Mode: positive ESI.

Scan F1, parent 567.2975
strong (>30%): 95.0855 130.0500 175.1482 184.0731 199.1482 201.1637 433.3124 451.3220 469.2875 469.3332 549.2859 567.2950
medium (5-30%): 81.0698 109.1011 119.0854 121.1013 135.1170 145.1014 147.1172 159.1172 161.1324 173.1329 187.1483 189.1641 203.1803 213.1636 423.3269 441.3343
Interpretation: Mass differences fit H2O to 549.2859. By mass alone: 173.1329 C13H17+, 161.1324 C12H17+, 159.1172 C12H15+, 147.1172 C11H15+, 145.1014 C11H13+, 135.1170 C10H15+, 130.0500 C5H8NO3+, 121.1013 C9H13+, 119.0854 C9H11+, 109.1011 C8H13+, 95.0855 C7H11+, 81.0698 C6H9+. Tentative formulas, best first: C33H44ClN2O4+, score 0.16. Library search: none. RT 13.6 min.

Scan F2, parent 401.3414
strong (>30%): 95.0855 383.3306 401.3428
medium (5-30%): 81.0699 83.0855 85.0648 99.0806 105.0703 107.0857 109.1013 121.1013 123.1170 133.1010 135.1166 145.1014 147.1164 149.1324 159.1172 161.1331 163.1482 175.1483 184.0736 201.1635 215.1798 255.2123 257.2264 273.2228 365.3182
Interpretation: [M+H-2H2O]+ of C27H48O4; probably 5beta-cholestane-3alpha,7alpha,12alpha,26-tetrol, CC(CO)CCCC(C)C1CCC2C3C(O)CC4CC(O)CCC4(C)C3CC(O)C12C or a near isomer. Class: Steroids and steroid derivatives. Estimated probability 0.74. RT 13.7 min.
Structure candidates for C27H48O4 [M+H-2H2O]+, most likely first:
- 5beta-cholestane-3alpha,7alpha,12alpha,26-tetrol, CC(CO)CCCC(C)C1CCC2C3C(O)CC4CC(O)CCC4(C)C3CC(O)C12C: 0.24
- something else: 0.76
Fragment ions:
- m/z 81.0699 C6H9+
- m/z 83.0855 C6H11+
- m/z 85.0648 C5H9O+
- m/z 95.0855 C7H11+
- m/z 99.0806 C6H11O+
- m/z 105.0703 C8H9+
- m/z 107.0857 C8H11+
- m/z 109.1013 C8H13+
- m/z 121.1013 C9H13+
- m/z 123.1170 C9H15+
- m/z 133.1010 C10H13+
- m/z 135.1166 C10H15+
- m/z 145.1014 C11H13+
- m/z 147.1164 C11H15+
- m/z 149.1324 C11H17+
- m/z 159.1172 C12H15+
- m/z 161.1331 C12H17+
- m/z 163.1482 C12H19+
- m/z 175.1483 C13H19+
- m/z 201.1635 C15H21+
- m/z 215.1798 C16H23+
- m/z 257.2264 C19H29+
- m/z 383.3306 C27H43O+ (loss of H2O)
- m/z 401.3428 precursor

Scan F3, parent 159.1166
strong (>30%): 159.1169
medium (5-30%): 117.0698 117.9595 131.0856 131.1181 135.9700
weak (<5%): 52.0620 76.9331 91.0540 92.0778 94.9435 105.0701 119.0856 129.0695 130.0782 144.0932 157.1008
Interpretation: Composition C12H15+; not identified further. This scan alone may not settle the call. RT 13.7 min.

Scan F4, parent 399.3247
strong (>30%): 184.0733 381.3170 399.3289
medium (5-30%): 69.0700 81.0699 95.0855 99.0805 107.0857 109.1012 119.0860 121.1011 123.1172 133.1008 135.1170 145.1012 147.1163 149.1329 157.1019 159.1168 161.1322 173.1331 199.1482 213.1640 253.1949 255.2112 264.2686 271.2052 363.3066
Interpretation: By mass alone: 161.1322 C12H17+, 159.1168 C12H15+, 149.1329 C11H17+, 147.1163 C11H15+, 145.1012 C11H13+, 135.1170 C10H15+, 133.1008 C10H13+, 123.1172 C9H15+, 121.1011 C9H13+, 119.0860 C9H11+, 109.1012 C8H13+, 107.0857 C8H11+, 99.0805 C6H11O+, 95.0855 C7H11+, 81.0699 C6H9+, 69.0700 C5H9+. No confident formula. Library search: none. RT 13.5 min.

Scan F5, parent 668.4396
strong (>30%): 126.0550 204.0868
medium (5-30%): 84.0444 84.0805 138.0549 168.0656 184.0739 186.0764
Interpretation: By mass alone: 168.0656 C8H10NO3+, 138.0549 C7H8NO2+, 126.0550 C6H8NO2+, 84.0805 C5H10N+, 84.0444 C4H6NO+. No confident formula. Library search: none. RT 13.8 min.

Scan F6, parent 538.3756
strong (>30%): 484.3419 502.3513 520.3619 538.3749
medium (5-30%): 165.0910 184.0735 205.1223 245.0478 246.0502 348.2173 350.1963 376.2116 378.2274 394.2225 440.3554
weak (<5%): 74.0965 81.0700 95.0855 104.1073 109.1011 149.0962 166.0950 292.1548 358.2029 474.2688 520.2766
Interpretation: By mass alone: 109.1011 C8H13+, 95.0855 C7H11+, 81.0700 C6H9+, 74.0965 C4H12N+. No confident formula. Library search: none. RT 13.6 min.

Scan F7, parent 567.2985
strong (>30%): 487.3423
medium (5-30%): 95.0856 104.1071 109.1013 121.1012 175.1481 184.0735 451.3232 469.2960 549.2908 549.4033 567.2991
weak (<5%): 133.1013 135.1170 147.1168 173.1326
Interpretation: Likely formula C30H46O8S ([M+H]+, ion C30H47O8S+). Estimated probability 0.73. RT 13.7 min.
Structure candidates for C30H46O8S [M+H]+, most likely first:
- CC1(C(=O)O)CCC2(C)C(O)CC3(C)C(=CC(=O)C4C5(C)CCC(OS(=O)(=O)O)C(C)(C)C5CCC43C)C2C1: 0.21
- CC1(C(=O)O)CC(O)C2(C)CCC3(C)C(=CC(=O)C4C5(C)CCC(OS(=O)(=O)O)C(C)(C)C5CCC43C)C2C1: 0.16
- something else: 0.63
Fragment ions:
- m/z 95.0856 C7H11+
- m/z 109.1013 C8H13+
- m/z 121.1012 C9H13+
- m/z 133.1013 C10H13+
- m/z 135.1170 C10H15+
- m/z 147.1168 C11H15+
- m/z 173.1326 C13H17+
- m/z 175.1481 C13H19+
- m/z 184.0735 C9H12O4+•
- m/z 451.3232 C27H47O3S+
- m/z 469.2960 C29H41O5+ (loss of CH6O3S)
- m/z 487.3423 C30H47O5+ (loss of SO3)
- m/z 567.2991 precursor

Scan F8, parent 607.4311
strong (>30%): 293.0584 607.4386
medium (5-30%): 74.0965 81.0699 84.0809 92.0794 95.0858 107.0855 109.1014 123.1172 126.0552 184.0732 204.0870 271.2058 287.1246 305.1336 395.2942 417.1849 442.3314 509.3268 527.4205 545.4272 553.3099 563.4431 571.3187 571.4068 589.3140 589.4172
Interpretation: Mass differences fit CO2 to 563.4431. By mass alone: 126.0552 C6H8NO2+, 123.1172 C9H15+, 109.1014 C8H13+, 107.0855 C8H11+, 95.0858 C7H11+, 84.0809 C5H10N+, 81.0699 C6H9+, 74.0965 C4H12N+. No confident formula. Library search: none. RT 13.7 min.

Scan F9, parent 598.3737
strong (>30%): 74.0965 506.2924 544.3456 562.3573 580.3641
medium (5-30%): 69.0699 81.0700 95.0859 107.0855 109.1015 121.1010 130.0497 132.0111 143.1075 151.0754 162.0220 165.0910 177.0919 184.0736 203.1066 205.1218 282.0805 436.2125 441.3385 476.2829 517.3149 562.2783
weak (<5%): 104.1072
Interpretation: Mass differences fit H2O to 580.3641. By mass alone: 151.0754 C9H11O2+, 130.0497 C5H8NO3+, 121.1010 C9H13+, 109.1015 C8H13+, 107.0855 C8H11+, 95.0859 C7H11+, 81.0700 C6H9+, 74.0965 C4H12N+, 69.0699 C5H9+. No confident formula. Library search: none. RT 13.7 min.

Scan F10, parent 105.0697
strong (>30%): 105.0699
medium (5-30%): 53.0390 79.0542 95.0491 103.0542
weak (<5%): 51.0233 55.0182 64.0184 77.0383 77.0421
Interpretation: Composition C8H9+; not identified further. May be an in-source fragment. RT 13.6 min.

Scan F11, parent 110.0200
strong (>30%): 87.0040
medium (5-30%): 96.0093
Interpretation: Likely magnesium adduct ion: MgC2H4N3O+. Estimated probability 0.92. RT 13.8 min.

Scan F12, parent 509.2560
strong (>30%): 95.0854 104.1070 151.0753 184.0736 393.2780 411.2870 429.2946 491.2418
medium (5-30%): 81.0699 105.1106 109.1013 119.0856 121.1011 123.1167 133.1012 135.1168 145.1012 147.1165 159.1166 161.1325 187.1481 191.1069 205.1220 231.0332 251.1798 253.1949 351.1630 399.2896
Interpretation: By mass alone: 161.1325 C12H17+, 159.1166 C12H15+, 147.1165 C11H15+, 145.1012 C11H13+, 135.1168 C10H15+, 133.1012 C10H13+, 123.1167 C9H15+, 121.1011 C9H13+, 119.0856 C9H11+, 109.1013 C8H13+, 104.1070 C5H14NO+, 95.0854 C7H11+, 81.0699 C6H9+. No confident formula. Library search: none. RT 13.6 min.

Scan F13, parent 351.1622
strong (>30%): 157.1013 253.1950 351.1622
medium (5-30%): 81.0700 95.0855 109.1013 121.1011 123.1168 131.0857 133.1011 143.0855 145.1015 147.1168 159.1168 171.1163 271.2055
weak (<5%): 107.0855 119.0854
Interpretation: Ion formula probably C19H27O4S+. Estimated probability 0.54. RT 13.8 min.
Fragment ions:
- m/z 81.0700 C6H9+
- m/z 95.0855 C7H11+
- m/z 107.0855 C8H11+
- m/z 109.1013 C8H13+
- m/z 119.0854 C9H11+
- m/z 121.1011 C9H13+
- m/z 123.1168 C9H15+
- m/z 131.0857 C10H11+
- m/z 133.1011 C10H13+
- m/z 143.0855 C11H11+
- m/z 145.1015 C11H13+
- m/z 147.1168 C11H15+
- m/z 157.1013 C12H13+
- m/z 159.1168 C12H15+
- m/z 171.1163 C13H15+
- m/z 253.1950 C19H25+ (loss of H2O4S)
- m/z 271.2055 C19H27O+ (loss of SO3)
- m/z 351.1622 precursor

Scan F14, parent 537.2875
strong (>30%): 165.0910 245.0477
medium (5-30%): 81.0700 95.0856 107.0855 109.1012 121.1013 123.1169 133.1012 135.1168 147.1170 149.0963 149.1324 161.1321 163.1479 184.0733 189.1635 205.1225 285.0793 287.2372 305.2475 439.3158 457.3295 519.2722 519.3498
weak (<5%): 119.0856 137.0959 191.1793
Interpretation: By mass alone: 163.1479 C12H19+, 161.1321 C12H17+, 149.1324 C11H17+, 149.0963 C10H13O+, 147.1170 C11H15+, 135.1168 C10H15+, 133.1012 C10H13+, 123.1169 C9H15+, 121.1013 C9H13+, 109.1012 C8H13+, 107.0855 C8H11+, 95.0856 C7H11+, 81.0700 C6H9+. Tentative formulas, best first: C29H45O7S+, score 0.37. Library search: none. RT 13.6 min.

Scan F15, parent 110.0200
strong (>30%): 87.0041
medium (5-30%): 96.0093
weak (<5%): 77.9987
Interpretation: Likely magnesium adduct ion: MgC2H4N3O+. Estimated probability 0.92. RT 13.6 min.

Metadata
Sample origin: Homo sapiens
Method: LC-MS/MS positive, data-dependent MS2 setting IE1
Material: meconium
Data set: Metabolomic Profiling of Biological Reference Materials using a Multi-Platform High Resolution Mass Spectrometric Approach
Keywords: Metabolomics, Biofluid
